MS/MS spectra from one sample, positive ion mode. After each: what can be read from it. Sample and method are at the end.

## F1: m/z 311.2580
peaks = [(311.259, 100, "C19H35O3+ (precursor)"), (135.117, 29, "C10H15+"), (121.101, 45, "C9H13+"), (107.086, 23, "C8H11+"), (97.101, 32, "C7H13+"), (95.086, 45, "C7H11+"), (93.070, 27, "C7H9+"), (83.086, 48, "C6H11+"), (81.070, 55, "C6H9+"), (69.070, 61, "C5H9+"), (67.055, 32, "C5H7+"), (57.070, 27, "C4H9+"), (57.034, 29, "C3H5O+"), (55.055, 29, "C4H7+")]
Interpretation: Tentatively the lipid MG 16:1 (C19H36O4, [M+H-H2O]+). Estimated probability 0.53. tR 7.3 min.

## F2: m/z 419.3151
peaks = [(401.239, 100), (295.242, 62), (122.979, 81), (121.101, 35, "C9H13+"), (104.968, 91), (97.101, 54, "C7H13+"), (95.086, 49, "C7H11+"), (93.070, 44, "C7H9+"), (83.086, 54, "C6H11+"), (81.070, 53, "C6H9+"), (69.070, 87, "C5H9+"), (67.055, 36, "C5H7+"), (57.070, 50, "C4H9+"), (55.055, 42, "C4H7+")]
Interpretation: Tentative composition C26H43O4+. Estimated probability 0.66. tR 7.3 min.

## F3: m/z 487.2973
peaks = [(487.299, 2, "C29H44O4P+ (precursor)"), (431.235, 18, "C25H36O4P+ loss of C4H8"), (376.173, 1), (375.172, 100, "C21H28O4P+"), (319.109, 59, "C17H20O4P+"), (263.047, 48, "C13H12O4P+"), (57.070, 40, "C4H9+")]
Interpretation: Tentatively CC(C)(C)c1cc2c(c(C(C)(C)C)c1)OP(=O)(O)Oc1c(cc(C(C)(C)C)cc1C(C)(C)C)C2 (C29H43O4P, [M+H]+). Class: Organic phosphoric acids and derivatives. Estimated probability 0.54. tR 7.3 min.
Chance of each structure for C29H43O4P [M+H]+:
- CC(C)(C)c1cc2c(c(C(C)(C)C)c1)OP(=O)(O)Oc1c(cc(C(C)(C)C)cc1C(C)(C)C)C2: 0.54
- CC(C)(C)c1ccc2c(C(C)(C)C)c1Cc1c(C(C)(C)C)ccc(c1C(C)(C)C)OP(=O)(O)O2: 0.04
- COP1(=O)Oc2c(cc(C(C)(C)C)cc2C(C)(C)C)-c2cc(C(C)(C)C)cc(C(C)(C)C)c2O1: 0.04
- CC(C)(C)c1cc2c(c(C(C)(C)C)c1)Cc1c(cc(C(C)(C)C)cc1C(C)(C)C)OP(=O)(O)O2: 0.04
- not listed: 0.34

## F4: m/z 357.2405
peaks = [(357.240, 100, "C21H34NaO3+ (precursor)"), (159.117, 7, "C12H15+"), (157.101, 6, "C12H13+"), (145.101, 8, "C11H13+"), (133.101, 8), (131.086, 12), (117.070, 8, "C9H9+"), (95.086, 8, "C7H11+"), (93.070, 8, "C7H9+"), (87.044, 9, "C4H7O2+"), (83.086, 6, "C6H11+"), (81.070, 12, "C6H9+"), (69.070, 8, "C5H9+"), (67.055, 8, "C5H7+")]
Interpretation: Tentative composition C21H34NaO3+. Class: Steroids and steroid derivatives. Estimated probability 0.66. tR 7.3 min.

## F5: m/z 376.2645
peaks = [(376.263, 26, "C26H34NO+ (precursor)"), (344.228, 20), (249.164, 3), (230.154, 6, "C15H20NO+"), (185.133, 12, "C14H17+"), (171.117, 3), (159.117, 32, "C12H15+"), (157.101, 6, "C12H13+"), (145.101, 89, "C11H13+"), (143.086, 3), (131.086, 6), (119.086, 24, "C9H11+"), (117.070, 10, "C9H9+"), (86.060, 100, "C4H8NO+")]
Interpretation: Tentative composition C26H34NO+. Estimated probability 0.58. tR 7.4 min.

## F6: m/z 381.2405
peaks = [(381.241, 100, "C23H34NaO3+ (precursor)"), (363.291, 18), (345.280, 15), (317.284, 5), (237.221, 5, "C16H29O+"), (165.128, 13, "C11H17O+"), (119.086, 8, "C9H11+"), (109.101, 5, "C8H13+"), (109.065, 5, "C7H9O+"), (107.086, 6, "C8H11+"), (99.080, 7, "C6H11O+"), (95.086, 6, "C7H11+"), (81.070, 9, "C6H9+"), (71.086, 8, "C5H11+")]
Interpretation: Tentative composition C23H34NaO3+. This ion alone may not settle the call. Estimated probability 0.64. tR 7.4 min.

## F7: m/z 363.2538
peaks = [(363.250, 36, "C22H35O4+ (precursor)"), (345.279, 49), (165.127, 100, "C11H17O+"), (121.101, 14, "C9H13+"), (119.086, 14, "C9H11+"), (109.065, 24, "C7H9O+"), (107.086, 14, "C8H11+"), (105.070, 14, "C8H9+"), (99.080, 16, "C6H11O+"), (95.085, 17, "C7H11+"), (93.070, 14, "C7H9+"), (81.070, 20, "C6H9+"), (71.086, 19, "C5H11+"), (69.070, 17, "C5H9+")]
Interpretation: Tentative composition C22H35O4+. Estimated probability 0.59. tR 7.4 min.

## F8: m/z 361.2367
peaks = [(361.239, 100, "C22H33O4+ (precursor)"), (343.224, 40), (315.196, 17, "C20H27O3+ loss of C2H6O"), (263.127, 10, "C15H19O4+ loss of C7H14"), (233.154, 16, "C15H21O2+"), (217.086, 29, "C13H13O3+"), (137.060, 13, "C8H9O2+"), (104.968, 9), (95.085, 10, "C7H11+"), (93.070, 11, "C7H9+"), (81.070, 14, "C6H9+"), (71.086, 12, "C5H11+"), (69.070, 12, "C5H9+"), (57.070, 10, "C4H9+")]
Interpretation: Tentative composition C22H33O4+. This ion alone may not settle the call. Estimated probability 0.89. tR 7.4 min.

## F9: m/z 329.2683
peaks = [(283.206, 59), (265.195, 40), (241.195, 45, "C18H25+ loss of CH12O4"), (173.132, 47, "C13H17+"), (159.117, 53, "C12H15+"), (145.101, 71, "C11H13+"), (135.117, 52, "C10H15+"), (131.086, 79), (121.101, 65, "C9H13+"), (117.070, 100, "C9H9+"), (107.085, 36, "C8H11+"), (95.085, 39, "C7H11+"), (93.070, 41, "C7H9+"), (81.070, 63, "C6H9+")]
Interpretation: Tentative composition C19H37O4+. This scan alone may not settle the call. Estimated probability 0.51. tR 7.4 min.

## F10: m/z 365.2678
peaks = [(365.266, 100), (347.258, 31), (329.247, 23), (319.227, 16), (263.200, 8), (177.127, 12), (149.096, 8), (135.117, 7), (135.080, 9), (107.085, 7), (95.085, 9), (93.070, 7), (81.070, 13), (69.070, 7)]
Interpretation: Losses from the precursor: 2 H2O to 329.247, C2H6O to 319.227. Low-mass fragments fit 149.096 C10H13O+, 135.117 C10H15+, 135.080 C9H11O+, 107.085 C8H11+, 95.085 C7H11+, 93.070 C7H9+, 81.070 C6H9+, 69.070 C5H9+. No confident formula. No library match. tR 7.4 min.

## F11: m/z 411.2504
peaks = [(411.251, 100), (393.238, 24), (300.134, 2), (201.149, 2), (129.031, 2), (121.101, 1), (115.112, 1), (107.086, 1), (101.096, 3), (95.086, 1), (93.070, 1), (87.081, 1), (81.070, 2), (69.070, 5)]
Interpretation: Tentative composition C24H36NaO4+. tR 7.5 min.

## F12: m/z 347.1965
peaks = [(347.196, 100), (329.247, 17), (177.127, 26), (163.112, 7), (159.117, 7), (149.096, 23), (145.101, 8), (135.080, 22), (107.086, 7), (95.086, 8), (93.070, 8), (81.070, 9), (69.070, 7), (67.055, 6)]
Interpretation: Low-mass fragments fit 159.117 C12H15+, 149.096 C10H13O+, 145.101 C11H13+, 135.080 C9H11O+, 107.086 C8H11+, 95.086 C7H11+, 93.070 C7H9+, 81.070 C6H9+, 69.070 C5H9+, 67.055 C5H7+. No confident formula. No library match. tR 7.5 min.

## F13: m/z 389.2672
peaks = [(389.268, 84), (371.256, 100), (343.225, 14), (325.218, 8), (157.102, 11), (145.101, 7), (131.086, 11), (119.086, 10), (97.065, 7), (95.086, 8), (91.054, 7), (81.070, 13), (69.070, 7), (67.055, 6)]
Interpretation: Tentative composition C24H37O4+. This scan alone may not settle the call. tR 7.5 min.

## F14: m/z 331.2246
peaks = [(331.224, 100, "C19H32NaO3+ (precursor)"), (285.221, 19), (175.148, 14, "C13H19+"), (161.132, 15, "C12H17+"), (147.117, 15, "C11H15+"), (145.101, 14, "C11H13+"), (133.101, 24), (131.085, 13), (119.086, 29, "C9H11+"), (105.070, 20, "C8H9+"), (95.085, 16, "C7H11+"), (91.054, 23, "C7H7+"), (81.070, 18, "C6H9+"), (67.055, 13, "C5H7+")]
Interpretation: Tentative composition C19H32NaO3+. Estimated probability 0.69. tR 7.5 min.

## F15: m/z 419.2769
peaks = [(419.275, 100, "C23H40NaO5+ (precursor)"), (401.271, 54), (387.250, 27, "C22H36NaO4+ loss of CH4O"), (333.203, 19, "C18H30NaO4+ loss of C5H10O"), (122.979, 17), (109.101, 5, "C8H13+"), (104.968, 17), (97.101, 8, "C7H13+"), (95.086, 9, "C7H11+"), (83.086, 12, "C6H11+"), (81.070, 5, "C6H9+"), (69.070, 13, "C5H9+"), (57.070, 8, "C4H9+"), (55.055, 7, "C4H7+")]
Interpretation: Tentative composition C23H40NaO5+. Estimated probability 0.70. tR 7.5 min.
Chance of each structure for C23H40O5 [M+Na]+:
- CCCCCCCCC(C)C(O)=CC(C)CCC=C(C(=O)OC)C(O)C(C)=O: 0.09
- Radiclonic acid, CCC(C)CC(C)CC(CO)CC(C)C=C(C)C=C(CC(C)C(=O)O)C(=O)O: 0.07
- not listed: 0.84

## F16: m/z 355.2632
peaks = [(355.262, 100, "C24H35O2+ (precursor)"), (309.221, 35, "C22H29O+ loss of C2H6O"), (291.211, 21, "C22H27+ loss of C2H8O2"), (267.211, 27, "C20H27+ loss of C4H8O2"), (185.132, 19, "C14H17+"), (171.117, 24, "C13H15+"), (157.101, 21, "C12H13+"), (145.101, 19, "C11H13+"), (143.085, 27, "C11H11+"), (131.086, 21), (129.070, 24, "C10H9+"), (119.085, 19, "C9H11+"), (117.070, 32, "C9H9+"), (91.054, 19, "C7H7+")]
Interpretation: Ion C24H35O2+, likely [M+H-H2O]+ of C24H36O3; structure open. Class: Fatty Acyls. Estimated probability 0.92. tR 7.5 min.

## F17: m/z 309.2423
peaks = [(291.210, 45), (277.216, 100, "C18H29O2+ loss of CH4O"), (179.143, 81, "C12H19O+"), (151.112, 59, "C10H15O+"), (135.117, 37, "C10H15+"), (121.101, 54, "C9H13+"), (107.085, 57, "C8H11+"), (99.080, 66, "C6H11O+"), (95.085, 51, "C7H11+"), (93.070, 71, "C7H9+"), (81.070, 58, "C6H9+"), (79.054, 36, "C6H7+"), (71.086, 66, "C5H11+"), (67.055, 43, "C5H7+")]
Interpretation: Tentatively the lipid FA 18:3;O methyl ester (C19H32O3, [M+H]+). Estimated probability 0.63. tR 7.6 min.

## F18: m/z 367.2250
peaks = [(367.225, 100, "C22H32NaO3+ (precursor)"), (349.274, 28), (331.263, 10), (321.243, 4), (303.269, 5), (293.212, 4, "C18H29O3+ loss of C4H3Na"), (251.201, 4, "C16H27O2+"), (179.143, 9, "C12H19O+"), (151.112, 4, "C10H15O+"), (123.080, 4, "C8H11O+"), (107.086, 3, "C8H11+"), (95.086, 4, "C7H11+"), (81.070, 4, "C6H9+"), (71.086, 4, "C5H11+")]
Interpretation: Tentative composition C22H32NaO3+. This ion alone may not settle the call. Estimated probability 0.87. tR 7.6 min.

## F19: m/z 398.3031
peaks = [(398.303, 100, "C24H41NNaO2+ (precursor)"), (318.301, 4), (300.289, 3, "C18H38NO2+ loss of C6H3Na"), (282.279, 5, "C18H36NO+"), (229.817, 2), (130.852, 2), (121.102, 2, "C9H13+"), (93.070, 2, "C7H9+"), (69.070, 1, "C5H9+"), (67.055, 2, "C5H7+"), (60.045, 6, "C2H6NO+"), (53.952, 1)]
Interpretation: Tentatively the lipid NAE 22:4 (C24H41NO2, [M+Na]+). This ion alone may not settle the call. Estimated probability 0.53. tR 7.6 min.

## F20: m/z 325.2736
peaks = [(325.275, 100, "C20H37O3+ (precursor)"), (135.117, 38, "C10H15+"), (121.101, 33, "C9H13+"), (109.101, 37, "C8H13+"), (97.101, 55, "C7H13+"), (95.086, 60, "C7H11+"), (93.070, 33, "C7H9+"), (83.086, 71, "C6H11+"), (81.070, 70, "C6H9+"), (71.086, 31, "C5H11+"), (69.070, 71, "C5H9+"), (67.055, 33, "C5H7+"), (57.070, 32, "C4H9+"), (55.055, 34, "C4H7+")]
Interpretation: Ion C20H37O3+, likely [M+H-H2O]+ of C20H38O4; structure open. Class: Glycerolipids. Estimated probability 0.90. tR 7.6 min.

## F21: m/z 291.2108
peaks = [(291.211, 100, "C22H27+ (precursor)"), (249.163, 10, "C19H21+ loss of C3H6"), (235.148, 10, "C18H19+ loss of C4H8"), (221.133, 16, "C17H17+ loss of C5H10"), (209.132, 16, "C16H17+ loss of C6H10"), (207.118, 8, "C16H15+ loss of C6H12"), (181.101, 12, "C14H13+"), (167.086, 10, "C13H11+"), (159.117, 39, "C12H15+"), (133.101, 8), (131.086, 10), (119.085, 14, "C9H11+"), (93.070, 8, "C7H9+"), (81.070, 9, "C6H9+")]
Interpretation: Tentative composition C22H27+. Estimated probability 0.78. tR 7.7 min.

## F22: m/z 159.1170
peaks = [(159.117, 100, "C12H15+ (precursor)"), (135.970, 2), (131.086, 64), (130.078, 7), (129.070, 3), (117.960, 5), (117.070, 81, "C9H9+ loss of C3H6"), (115.054, 3), (105.070, 2), (100.076, 8), (91.054, 9, "C7H7+ loss of C5H8"), (90.977, 29), (85.065, 3), (67.055, 6, "C5H7+ loss of C7H8")]
Interpretation: Ion formula C12H15+; adduct and structure open. This scan alone may not settle the call. Estimated probability 0.97. tR 7.7 min.

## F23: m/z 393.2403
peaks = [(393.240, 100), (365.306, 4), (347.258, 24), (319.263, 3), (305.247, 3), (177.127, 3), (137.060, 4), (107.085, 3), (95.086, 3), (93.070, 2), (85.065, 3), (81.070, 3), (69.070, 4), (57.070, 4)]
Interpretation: Ion formula C24H34NaO3+; adduct and structure open. This ion alone may not settle the call. tR 7.7 min.

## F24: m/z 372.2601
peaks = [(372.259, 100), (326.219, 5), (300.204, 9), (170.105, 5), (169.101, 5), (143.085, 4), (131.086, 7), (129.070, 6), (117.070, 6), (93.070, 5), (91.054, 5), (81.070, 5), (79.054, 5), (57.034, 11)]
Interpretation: Losses from the precursor: C2H6O to 326.219. Low-mass fragments fit 169.101 C13H13+, 143.085 C11H11+, 129.070 C10H9+, 117.070 C9H9+, 93.070 C7H9+, 91.054 C7H7+, 81.070 C6H9+, 79.054 C6H7+, 57.034 C3H5O+. No confident formula. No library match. tR 7.7 min.

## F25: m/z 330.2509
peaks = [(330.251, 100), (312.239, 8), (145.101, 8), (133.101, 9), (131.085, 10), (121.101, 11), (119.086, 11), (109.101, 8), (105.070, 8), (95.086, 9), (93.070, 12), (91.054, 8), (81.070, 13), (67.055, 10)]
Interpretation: Ion formula C22H33O2+; adduct and structure open. The selected precursor is its M+1 isotope peak. Estimated probability 0.98. tR 7.7 min.

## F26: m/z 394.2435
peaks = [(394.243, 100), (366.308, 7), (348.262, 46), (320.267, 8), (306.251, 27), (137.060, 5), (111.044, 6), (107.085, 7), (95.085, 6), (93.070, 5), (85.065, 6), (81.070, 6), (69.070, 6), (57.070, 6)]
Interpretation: Low-mass fragments fit 137.060 C8H9O2+, 111.044 C6H7O2+, 107.085 C8H11+, 95.085 C7H11+, 93.070 C7H9+, 85.065 C5H9O+, 81.070 C6H9+, 69.070 C5H9+, 57.070 C4H9+. No confident formula. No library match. tR 7.8 min.

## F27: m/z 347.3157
peaks = [(179.143, 91, "C12H19O+"), (177.128, 100), (149.096, 58), (145.101, 56), (135.080, 95), (131.086, 74), (119.086, 68, "C9H11+"), (99.080, 52, "C6H11O+"), (93.070, 61, "C7H9+"), (83.086, 74, "C6H11+"), (75.044, 67, "C3H7O2+"), (71.086, 66, "C5H11+"), (69.070, 61, "C5H9+"), (57.034, 76, "C3H5O+")]
Interpretation: Ion C20H43O4+, likely [M+H]+ of C20H42O4; structure open. This scan alone may not settle the call. Estimated probability 0.92. tR 7.8 min.

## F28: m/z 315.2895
peaks = [(143.086, 3), (111.117, 8, "C8H15+"), (105.070, 3), (97.101, 25, "C7H13+"), (95.085, 3), (85.101, 10, "C6H13+"), (83.086, 27, "C6H11+"), (81.070, 6, "C6H9+"), (75.044, 100, "C3H7O2+"), (71.086, 15, "C5H11+"), (69.070, 27, "C5H9+"), (57.070, 17, "C4H9+"), (57.034, 64, "C3H5O+"), (55.055, 10, "C4H7+")]
Interpretation: Likely the lipid MG O-16:1 (C19H38O3, [M+H]+). Estimated probability 0.74. tR 7.8 min.

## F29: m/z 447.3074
peaks = [(369.241, 100), (335.262, 10), (275.313, 11), (213.170, 9), (195.146, 10), (167.149, 10), (122.978, 15), (104.968, 24), (83.967, 10), (83.086, 10, "C6H11+"), (81.070, 13, "C6H9+"), (81.002, 9), (69.070, 21, "C5H9+"), (57.070, 14, "C4H9+")]
Interpretation: Tentative composition C25H44NaO5+. This scan alone may not settle the call. Estimated probability 0.71. tR 7.8 min.

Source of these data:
Source given for the study: environmental samples
MS platform: Q Exactive
Sample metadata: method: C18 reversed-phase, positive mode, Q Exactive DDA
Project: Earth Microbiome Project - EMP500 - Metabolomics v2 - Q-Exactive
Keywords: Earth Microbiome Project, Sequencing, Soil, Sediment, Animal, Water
